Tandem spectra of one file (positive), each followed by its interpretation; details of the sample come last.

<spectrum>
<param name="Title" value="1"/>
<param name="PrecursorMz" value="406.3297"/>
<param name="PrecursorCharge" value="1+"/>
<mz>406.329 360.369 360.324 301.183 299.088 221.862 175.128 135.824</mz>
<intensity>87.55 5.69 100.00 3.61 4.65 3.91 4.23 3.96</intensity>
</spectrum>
Ion formula probably C23H45NNaO3+. Observed at 6.2 min. Energy setting: 25.

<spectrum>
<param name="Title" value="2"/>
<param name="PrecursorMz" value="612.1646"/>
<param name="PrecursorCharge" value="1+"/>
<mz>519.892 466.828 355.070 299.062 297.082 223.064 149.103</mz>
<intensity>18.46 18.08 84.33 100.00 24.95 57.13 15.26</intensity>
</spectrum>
Likely siloxane background ion. Observed at 6.2 min. Energy setting: 25.

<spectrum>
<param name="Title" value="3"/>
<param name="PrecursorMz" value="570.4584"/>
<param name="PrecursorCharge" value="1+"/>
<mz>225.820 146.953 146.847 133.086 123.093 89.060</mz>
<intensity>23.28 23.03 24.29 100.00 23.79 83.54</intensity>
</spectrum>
C29H64NO9+; most likely C29H60O9 as [M+NH4]+. No structure assigned. Likely class: Organooxygen compounds. This scan alone may not settle the call. Observed at 6.2 min. Energy setting: 25.
Chance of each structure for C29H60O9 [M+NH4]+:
- CCCCCCCCCCCCCOCCOCCOCCOCCOCCOCCOCCOCCO: 0.29
- CC(C)CCCCCCCCCCOCCOCCOCCOCCOCCOCCOCCOCCO: 0.04
- CCCCCCCCCCCCOCC(C)OCCOCCOCCOCCOCCOCCOCCO: 0.03
- none of these: 0.64
Peak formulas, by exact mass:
- m/z 133.086 C6H13O3+
- m/z 89.060 C4H9O2+

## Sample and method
Acquired on: Thermo Q Exactive Orbitrap
Run type: pooled QC
Method: positive ion mode
Run details: sample source: Renal cancer cells (RCC4) Factor Value[Ion; material: Renal cancer cells (RCC4); chromatography: Reversed phase; ACQUITY UPLC CSH C18 (150 x 2.1mm,1.7um)
Study: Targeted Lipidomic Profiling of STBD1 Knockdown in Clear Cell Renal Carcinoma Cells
